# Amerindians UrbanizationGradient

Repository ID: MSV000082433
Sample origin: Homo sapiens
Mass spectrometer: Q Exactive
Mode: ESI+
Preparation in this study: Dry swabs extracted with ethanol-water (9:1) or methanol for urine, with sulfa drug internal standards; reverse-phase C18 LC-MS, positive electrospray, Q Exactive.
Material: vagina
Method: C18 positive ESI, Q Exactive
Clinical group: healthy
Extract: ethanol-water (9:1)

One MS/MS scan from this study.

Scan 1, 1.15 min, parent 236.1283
236.1280 (100, C13H18NO3+ precursor), 213.9226 (14), 177.0578 (18), 167.0705 (41, C9H11O3+), 166.0864 (23, C9H12NO2+), 155.1068 (15, C9H15O2+), 131.0529 (19), 130.0500 (38, C5H8NO3+), 122.0271 (13), 120.0806 (20, C8H10N+)
Call: Ion formula probably C13H18NO3+.
Structure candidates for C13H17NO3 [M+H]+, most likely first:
  Phe-C4:0, CCCC(=O)NC(Cc1ccccc1)C(=O)O, p=10%
  none of these, p=90%
